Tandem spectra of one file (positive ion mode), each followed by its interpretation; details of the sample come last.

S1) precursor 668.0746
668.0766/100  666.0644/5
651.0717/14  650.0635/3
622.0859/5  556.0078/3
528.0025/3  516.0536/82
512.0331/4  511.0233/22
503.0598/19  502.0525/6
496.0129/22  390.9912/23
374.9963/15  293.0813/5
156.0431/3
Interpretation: Candidate ion formulas, none certain: C30H23NO15P+, score 0.16. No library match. RT = 20 s

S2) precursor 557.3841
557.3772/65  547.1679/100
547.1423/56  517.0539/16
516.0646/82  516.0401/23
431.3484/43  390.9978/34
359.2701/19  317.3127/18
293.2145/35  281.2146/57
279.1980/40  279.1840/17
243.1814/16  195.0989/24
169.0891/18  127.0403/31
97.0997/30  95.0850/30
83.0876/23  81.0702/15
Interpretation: Low-mass fragments fit 97.0997 C7H13+, 81.0702 C6H9+. No confident formula. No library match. RT = 21 s

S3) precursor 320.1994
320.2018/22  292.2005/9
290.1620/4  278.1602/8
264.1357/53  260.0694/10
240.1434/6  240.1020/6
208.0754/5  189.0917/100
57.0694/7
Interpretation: Mass differences fit C4H8 to 264.1357. Low-mass fragments fit 57.0694 C4H9+. No confident formula. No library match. RT = 22 s

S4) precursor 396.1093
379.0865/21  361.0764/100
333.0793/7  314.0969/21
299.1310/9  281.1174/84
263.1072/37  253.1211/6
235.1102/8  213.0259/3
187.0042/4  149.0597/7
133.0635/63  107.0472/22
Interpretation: Composition C18H22NO7S+; not identified further. Likely class: Furanoid lignans. (p = 0.99). RT = 22 s.
Peak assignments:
- 379.0865 = C18H19O7S+
- 333.0793 = C17H17O5S+
- 314.0969 = C17H16NO5+
- 281.1174 = C15H21O3S+
- 263.1072 = C15H19O2S+
- 235.1102 = C17H15O+
- 149.0597 = C9H9O2+
- 133.0635 = C9H9O+
- 107.0472 = C7H7O+

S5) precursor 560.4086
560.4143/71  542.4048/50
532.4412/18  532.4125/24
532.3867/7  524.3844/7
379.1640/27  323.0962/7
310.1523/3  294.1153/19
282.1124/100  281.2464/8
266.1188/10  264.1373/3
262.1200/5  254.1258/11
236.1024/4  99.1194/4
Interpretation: Mass differences fit CO to 532.4125. Candidate ion formulas, none certain: C34H58NO3S+, score 0.18; C30H58NO8+, score 0.11. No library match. RT = 23 s

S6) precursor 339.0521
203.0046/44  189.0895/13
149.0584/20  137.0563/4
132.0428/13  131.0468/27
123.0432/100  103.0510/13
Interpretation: Likely formula C15H14O7S ([M+H]+, ion C15H15O7S+). (p = 0.74). RT = 23 s.
Chance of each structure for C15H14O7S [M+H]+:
- O=S(=O)(O)Oc1cc(C2CCc3ccc(O)cc3O2)ccc1O (in silico): 5%
- O=S(=O)(O)Oc1cccc(C2Oc3cc(O)ccc3CC2O)c1: 5%
- O=S(=O)(O)Oc1ccc2c(c1)OC(c1ccc(O)c(O)c1)CC2 (in silico): 4%
- other: 86%
Peak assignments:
- 189.0895 = C12H13O2+
- 149.0584 = C9H9O2+
- 131.0468 = C9H7O+
- 123.0432 = C7H7O2+

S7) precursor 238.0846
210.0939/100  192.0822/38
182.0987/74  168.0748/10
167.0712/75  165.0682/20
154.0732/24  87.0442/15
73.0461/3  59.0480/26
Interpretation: Likely formula C15H11NO2 ([M+H]+, ion C15H12NO2+). Much of the strong signal is not assigned to this ion. RT = 24 s

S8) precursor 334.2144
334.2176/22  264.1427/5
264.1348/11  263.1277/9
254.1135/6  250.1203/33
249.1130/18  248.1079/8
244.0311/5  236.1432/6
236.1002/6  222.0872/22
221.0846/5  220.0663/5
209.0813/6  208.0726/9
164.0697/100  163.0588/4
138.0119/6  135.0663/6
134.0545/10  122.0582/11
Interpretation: Candidate ion formulas, none certain: C15H32N3O3S+, score 0.20. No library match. RT = 24 s

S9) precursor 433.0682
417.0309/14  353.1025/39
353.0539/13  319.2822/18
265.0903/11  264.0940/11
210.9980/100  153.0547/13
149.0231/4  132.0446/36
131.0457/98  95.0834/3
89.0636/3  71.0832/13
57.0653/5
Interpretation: Mass differences fit HPO3 to 353.1025. Low-mass fragments fit 71.0832 C5H11+. No confident formula. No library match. RT = 24 s

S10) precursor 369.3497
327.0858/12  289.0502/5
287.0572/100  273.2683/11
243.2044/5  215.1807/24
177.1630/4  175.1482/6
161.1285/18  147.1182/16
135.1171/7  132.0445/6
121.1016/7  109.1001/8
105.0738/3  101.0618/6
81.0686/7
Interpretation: Low-mass fragments fit 135.1171 C10H15+, 121.1016 C9H13+. No confident formula. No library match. RT = 25 s

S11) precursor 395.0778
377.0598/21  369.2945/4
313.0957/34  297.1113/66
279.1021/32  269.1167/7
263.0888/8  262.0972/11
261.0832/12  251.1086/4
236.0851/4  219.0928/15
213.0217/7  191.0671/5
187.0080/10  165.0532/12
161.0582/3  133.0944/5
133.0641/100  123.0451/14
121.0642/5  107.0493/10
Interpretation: Ion formula probably C18H19O8S+. Another ion of the same compound would help confirm this. (p = 0.82). RT = 25 s.
Peak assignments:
- 297.1113 = C18H17O4+
- 279.1021 = C15H19O3S+
- 269.1167 = C17H17O3+
- 263.0888 = C14H15O5+
- 213.0217 = C9H9O4S+
- 191.0671 = C11H11O3+
- 165.0532 = C9H9O3+
- 133.0641 = C9H9O+
- 121.0642 = C8H9O+
- 107.0493 = C7H7O+

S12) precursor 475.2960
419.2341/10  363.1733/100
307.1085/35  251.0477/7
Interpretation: Likely formula C28H43O4P ([M+H]+, ion C28H44O4P+). Likely class: Organic phosphoric acids and derivatives. (p = 0.87). RT = 25 s.
Chance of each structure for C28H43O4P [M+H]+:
- bis(2,4-ditert-butylphenyl) hydrogen phosphate, CC(C)(C)c1ccc(OP(=O)(O)Oc2ccc(C(C)(C)C)cc2C(C)(C)C)c(C(C)(C)C)c1: 30%
- bis(2,6-ditert-butylphenyl) hydrogen phosphate, CC(C)(C)c1cccc(C(C)(C)C)c1OP(=O)(O)Oc1c(C(C)(C)C)cccc1C(C)(C)C: 7%
- CC(C)(C)CC(C)(C)c1ccc(OP(=O)(O)Oc2ccc(C(C)(C)CC(C)(C)C)cc2)cc1: 4%
- bis(3,5-ditert-butylphenyl) hydrogen phosphate, CC(C)(C)c1cc(OP(=O)(O)Oc2cc(C(C)(C)C)cc(C(C)(C)C)c2)cc(C(C)(C)C)c1: 3%
- other: 56%
Peak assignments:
- 419.2341 = C24H36O4P+
- 363.1733 = C20H28O4P+
- 307.1085 = C16H20O4P+

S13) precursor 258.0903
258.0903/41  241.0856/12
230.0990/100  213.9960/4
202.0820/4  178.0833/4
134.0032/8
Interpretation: Candidate ion formulas, none certain: C15H16NOS+, score 0.17. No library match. RT = 25 s

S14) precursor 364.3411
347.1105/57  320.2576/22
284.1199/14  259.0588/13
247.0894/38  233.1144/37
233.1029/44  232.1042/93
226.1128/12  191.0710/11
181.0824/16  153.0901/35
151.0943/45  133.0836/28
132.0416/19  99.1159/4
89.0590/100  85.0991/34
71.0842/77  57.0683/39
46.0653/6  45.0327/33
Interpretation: Low-mass fragments fit 89.0590 C4H9O2+, 85.0991 C6H13+, 71.0842 C5H11+, 57.0683 C4H9+, 46.0653 C2H8N+, 45.0327 C2H5O+. Commonly read as 89.0590 (polyethylene glycol unit), though other structures fit. No confident formula. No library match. RT = 25 s

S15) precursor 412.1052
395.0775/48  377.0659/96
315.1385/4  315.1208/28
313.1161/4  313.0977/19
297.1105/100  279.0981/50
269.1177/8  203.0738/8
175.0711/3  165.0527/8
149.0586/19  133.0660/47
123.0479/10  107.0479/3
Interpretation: Likely formula C18H18O8S ([M+NH4]+, ion C18H22NO8S+). (p = 0.82). RT = 25 s.
Peak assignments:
- 395.0775 = C18H19O8S+
- 377.0659 = C18H17O7S+
- 315.1208 = C18H19O5+
- 297.1105 = C15H21O4S+
- 203.0738 = C9H15O3S+
- 165.0527 = C9H9O3+
- 149.0586 = C9H9O2+
- 133.0660 = C6H13OS+
- 123.0479 = C4H11O2S+

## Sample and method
Preparation in this study: UPLC-QTOF-MS of vinegar, positive mode.
Study design: Metabolites in vinegar were profiled by UPLC-QTOF-MS.
Sample metadata: method: positive mode UPLC-QTOF; run type: pooled QC
Data set: Analysis of metabolites in vinegar using UPLC-Qtof-MS
